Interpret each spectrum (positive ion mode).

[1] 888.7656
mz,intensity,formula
46.0656,6,
243.2102,12,C18H27+
261.2213,38,C18H29O+
262.2217,3,
337.2722,4,C21H37O3+
571.4714,25,C37H63O4+
572.4733,4,
573.4875,10,C37H65O4+
575.5023,24,C37H67O4+
576.5023,6,
597.4851,13,
598.4903,4,
599.5023,27,C39H67O4+
600.5040,5,
628.5367,7,
835.7164,6,C55H95O5+ loss of 2 H2O + NH3
853.7256,100,C55H97O6+ loss of H2O + NH3
854.7263,17,
Call: Ion C55H102NO7+, likely [M+NH4]+ of C55H98O7; structure open. Likely class: Glycerolipids. (p = 0.94).

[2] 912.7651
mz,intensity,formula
163.1476,3,
197.0799,12,C10H13O4+
241.1947,4,C18H25+
259.2052,11,C18H27O+
261.2194,5,
285.2193,4,
313.2702,4,
573.4851,7,C37H65O4+
575.5001,11,C37H67O4+
595.4705,15,C39H63O4+
597.4854,11,C39H65O4+
598.4924,3,
599.5028,6,C39H67O4+
601.5184,11,C39H69O4+
602.5178,3,
621.4843,6,
877.7241,100,C57H97O6+ loss of H2O + NH3
878.7266,23,
Call: Best ion formula, uncertain: C57H102NO7+. (p = 0.78).

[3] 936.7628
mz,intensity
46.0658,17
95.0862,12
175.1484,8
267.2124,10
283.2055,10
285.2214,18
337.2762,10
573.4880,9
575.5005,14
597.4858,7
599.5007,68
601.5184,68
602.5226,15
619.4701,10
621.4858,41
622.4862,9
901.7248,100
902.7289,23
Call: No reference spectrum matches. No confident formula. Losses from the precursor: H2O + NH3 to 901.7248. Small ions: 95.0862 C7H11+, 46.0658 C2H8N+.

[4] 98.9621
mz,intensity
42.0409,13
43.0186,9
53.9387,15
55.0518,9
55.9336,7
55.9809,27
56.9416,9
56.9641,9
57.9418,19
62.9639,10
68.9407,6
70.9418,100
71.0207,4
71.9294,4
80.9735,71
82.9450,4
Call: Reads as inorganic or metal-containing ion. (p = 0.80).

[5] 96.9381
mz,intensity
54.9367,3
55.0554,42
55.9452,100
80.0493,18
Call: Reads as inorganic or metal-containing ion. This scan alone may not settle the call. (p = 0.74).

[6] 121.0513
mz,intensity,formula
40.0195,2,
42.0334,1,
52.0184,7,C3H2N+ loss of C2H3N3
67.0295,17,C3H3N2+ loss of C2H2N2
77.0386,1,
92.9008,3,
94.0399,65,C4H4N3+ loss of HCN
121.0505,100,C5H5N4+ precursor
Call: [M+H]+ of C5H4N4, probably Purine, c1ncc2nc[nH]c2n1. (p = 0.85).
Ranked candidates for C5H4N4 [M+H]+: 85% Purine, c1ncc2nc[nH]c2n1 | 15% something else

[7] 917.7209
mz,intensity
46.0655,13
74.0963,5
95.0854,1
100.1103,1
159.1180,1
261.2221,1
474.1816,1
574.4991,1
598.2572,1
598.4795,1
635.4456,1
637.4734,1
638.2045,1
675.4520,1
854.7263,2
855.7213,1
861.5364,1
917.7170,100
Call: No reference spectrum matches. No confident formula. Small ions: 95.0854 C7H11+, 74.0963 C4H12N+, 46.0655 C2H8N+.

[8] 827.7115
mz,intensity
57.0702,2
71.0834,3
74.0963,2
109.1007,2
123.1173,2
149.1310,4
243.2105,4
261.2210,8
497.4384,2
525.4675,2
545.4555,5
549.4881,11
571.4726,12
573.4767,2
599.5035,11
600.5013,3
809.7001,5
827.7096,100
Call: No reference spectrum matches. No confident formula. Losses from the precursor: H2O to 809.7001. Small ions: 123.1173 C9H15+, 109.1007 C8H13+, 74.0963 C4H12N+, 57.0702 C4H9+.

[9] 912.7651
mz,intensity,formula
46.0656,9,
81.0700,4,C6H9+
175.1487,7,C13H19+
241.1946,4,C18H25+
259.2047,14,C18H27O+
285.2203,10,C20H29O+
339.2883,6,C21H39O3+
549.4877,7,C35H65O4+
575.5046,24,C37H67O4+
595.4695,12,C39H63O4+
597.4861,10,C39H65O4+
599.5043,5,C39H67O4+
601.5175,18,C39H69O4+
621.4796,5,
623.4971,5,
652.5322,14,C42H70NO4+
877.7246,100,C57H97O6+ loss of H2O + NH3
878.7313,19,C57H98O6+•
Call: Best ion formula, uncertain: C57H102NO7+.

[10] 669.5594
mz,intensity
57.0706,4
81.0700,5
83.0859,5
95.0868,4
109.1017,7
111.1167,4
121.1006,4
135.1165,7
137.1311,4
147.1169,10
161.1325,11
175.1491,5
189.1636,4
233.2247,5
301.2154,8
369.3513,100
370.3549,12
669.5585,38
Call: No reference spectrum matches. Candidate ion formulas, none certain: C42H73N2O4+, score 0.18. Small ions: 161.1325 C12H17+, 147.1169 C11H15+, 135.1165 C10H15+, 109.1017 C8H13+, 81.0700 C6H9+.

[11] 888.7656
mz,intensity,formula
243.2107,5,C18H27+
261.2211,19,C18H29O+
313.2723,3,
317.2463,2,
341.3039,2,
571.4695,4,
573.4860,14,C37H65O4+
575.5021,23,C37H67O4+
576.5059,3,
597.4858,26,
598.4891,3,
599.5030,4,C39H67O4+
627.5335,2,
628.5363,14,
629.5421,3,
835.7151,5,C55H95O5+ loss of 2 H2O + NH3
853.7262,100,C55H97O6+ loss of H2O + NH3
854.7290,22,
Call: Ion C55H102NO7+, likely [M+NH4]+ of C55H98O7; structure open. (p = 0.97).

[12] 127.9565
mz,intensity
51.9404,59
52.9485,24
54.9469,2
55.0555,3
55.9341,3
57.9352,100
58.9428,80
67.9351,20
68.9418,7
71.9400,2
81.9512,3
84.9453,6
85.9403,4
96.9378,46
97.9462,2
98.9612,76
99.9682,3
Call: Reads as inorganic or metal-containing ion. (p = 0.80).

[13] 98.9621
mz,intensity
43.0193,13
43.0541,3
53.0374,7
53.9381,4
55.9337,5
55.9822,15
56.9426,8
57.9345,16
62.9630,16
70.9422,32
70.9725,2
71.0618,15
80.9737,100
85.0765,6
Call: Reads as inorganic or metal-containing ion. (p = 0.80).

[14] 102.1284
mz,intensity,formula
41.0395,9,C3H5+ loss of C3H11N
44.0500,11,C2H6N+ loss of C4H10
46.0291,3,
46.0658,64,C2H8N+ loss of C4H8
56.9344,3,
57.0698,5,C4H9+ loss of C2H7N
57.9351,3,
58.0657,100,C3H8N+ loss of C3H8
72.0806,14,C4H10N+ loss of C2H6
72.9369,10,
73.9349,7,
74.0965,47,C4H12N+ loss of C2H4
102.1277,43,C6H16N+ precursor
Call: [M+H]+ of C6H15N, probably Triethylamine, CCN(CC)CC. Likely class: Organonitrogen compounds. (p = 0.80).
Ranked candidates for C6H15N [M+H]+: 80% Triethylamine, CCN(CC)CC | 20% something else

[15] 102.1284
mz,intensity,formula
41.0390,14,C3H5+ loss of C3H11N
44.0500,14,C2H6N+ loss of C4H10
46.0279,4,
46.0657,52,C2H8N+ loss of C4H8
51.9404,3,
55.0550,5,C4H7+ loss of C2H9N
55.9341,3,
56.0587,3,
57.0708,13,C4H9+ loss of C2H7N
57.9352,5,
58.0656,100,C3H8N+ loss of C3H8
71.9277,3,
72.0810,28,C4H10N+ loss of C2H6
72.9376,5,
73.9324,5,
74.0606,3,
74.0968,55,C4H12N+ loss of C2H4
102.1282,40,C6H16N+ precursor
Call: [M+H]+ of C6H15N, probably Triethylamine, CCN(CC)CC. (p = 0.80).
Ranked candidates for C6H15N [M+H]+: 80% Triethylamine, CCN(CC)CC | 20% something else

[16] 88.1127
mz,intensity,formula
41.0391,31,C3H5+ loss of C2H9N
42.0340,2,
43.0546,55,C3H7+ loss of C2H7N
44.0497,14,C2H6N+ loss of C3H8
45.0341,3,
46.0658,100,C2H8N+ loss of C3H6
46.9867,3,
55.9340,10,
55.9564,2,
56.0572,3,
58.0648,4,
59.9312,6,
60.0806,9,C3H10N+ loss of C2H4
69.9361,6,
88.1113,10,C5H14N+ precursor
Call: Ion C5H14N+, likely [M+H]+ of C5H13N; structure open. Likely class: Organonitrogen compounds. (p = 0.89).
Ranked candidates for C5H13N [M+H]+: 16% N-ethylpropan-1-amine, CCCNCC | 8% N,N-dimethylpropan-1-amine, CCCN(C)C | 4% N-ethylpropan-2-amine, CCNC(C)C | 3% methanidyl-methyl-propan-2-ylazanium, [CH2-][NH+](C)C(C)C | 69% something else

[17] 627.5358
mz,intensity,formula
43.0545,3,C3H7+
57.0701,7,C4H9+
69.0707,4,C5H9+
71.0860,12,C5H11+
81.0699,4,C6H9+
83.0846,3,C6H11+
85.1013,3,C6H13+
91.0542,4,C7H7+
93.0696,4,C7H9+
95.0861,8,C7H11+
97.1003,4,C7H13+
105.0701,5,C8H9+
109.1020,5,C8H13+
119.0861,8,C9H11+
203.1785,10,C15H23+
341.3047,43,C21H41O3+
342.3077,6,
627.5341,100,C41H71O4+ precursor
Call: Best ion formula, uncertain: C41H71O4+.

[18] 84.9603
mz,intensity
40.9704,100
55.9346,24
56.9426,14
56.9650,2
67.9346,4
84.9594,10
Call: Reads as inorganic or metal-containing ion. (p = 0.80).

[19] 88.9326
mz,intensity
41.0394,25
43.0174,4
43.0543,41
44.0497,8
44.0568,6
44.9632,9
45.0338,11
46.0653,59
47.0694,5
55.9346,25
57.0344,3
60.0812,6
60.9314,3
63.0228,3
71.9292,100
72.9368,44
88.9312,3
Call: Reads as iron adduct ion (FeHO2+). (p = 0.97).

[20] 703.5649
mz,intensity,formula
86.0968,1,
184.0738,2,C9H12O4+•
335.2194,13,C18H32NaO4+
703.5618,100,C45H76NaO4+ precursor
Call: Tentatively the lipid CE 18:2;O2 (C45H76O4, [M+Na]+). This scan alone may not settle the call. (p = 0.52).

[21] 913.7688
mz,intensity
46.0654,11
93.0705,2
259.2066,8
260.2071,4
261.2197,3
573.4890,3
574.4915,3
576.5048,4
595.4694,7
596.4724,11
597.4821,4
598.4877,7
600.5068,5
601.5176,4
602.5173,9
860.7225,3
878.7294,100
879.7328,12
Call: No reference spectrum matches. No confident formula. Losses from the precursor: H2O + NH3 to 878.7294. Small ions: 46.0654 C2H8N+.

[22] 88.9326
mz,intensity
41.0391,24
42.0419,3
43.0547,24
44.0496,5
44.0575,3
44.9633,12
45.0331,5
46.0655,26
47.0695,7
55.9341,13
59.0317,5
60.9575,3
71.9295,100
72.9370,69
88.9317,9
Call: Reads as iron adduct ion (FeHO2+). (p = 0.97).

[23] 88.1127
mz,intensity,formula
41.0391,33,C3H5+ loss of C2H9N
43.0548,38,C3H7+ loss of C2H7N
44.0502,19,C2H6N+ loss of C3H8
45.0341,3,
46.0658,100,C2H8N+ loss of C3H6
55.9349,9,
55.9570,6,
59.9310,4,
60.0815,9,C3H10N+ loss of C2H4
70.9411,2,
88.1118,15,C5H14N+ precursor
Call: Ion C5H14N+, likely [M+H]+ of C5H13N; structure open. (p = 0.89).
Ranked candidates for C5H13N [M+H]+: 16% N-ethylpropan-1-amine, CCCNCC | 8% N,N-dimethylpropan-1-amine, CCCN(C)C | 4% N-ethylpropan-2-amine, CCNC(C)C | 3% methanidyl-methyl-propan-2-ylazanium, [CH2-][NH+](C)C(C)C | 69% something else

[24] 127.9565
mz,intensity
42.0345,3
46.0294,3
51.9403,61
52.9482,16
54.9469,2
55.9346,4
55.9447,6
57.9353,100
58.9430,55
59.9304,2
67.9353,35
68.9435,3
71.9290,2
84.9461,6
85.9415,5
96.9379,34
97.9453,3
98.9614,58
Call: Reads as inorganic or metal-containing ion. (p = 0.80).

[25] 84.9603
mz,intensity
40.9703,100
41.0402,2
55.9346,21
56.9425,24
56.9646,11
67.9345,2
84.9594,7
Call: Reads as inorganic or metal-containing ion. (p = 0.80).

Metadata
Species: Homo sapiens
MS platform: 6545 Q-TOF LC/MS
Run details: dose: 30 uL injection
Study: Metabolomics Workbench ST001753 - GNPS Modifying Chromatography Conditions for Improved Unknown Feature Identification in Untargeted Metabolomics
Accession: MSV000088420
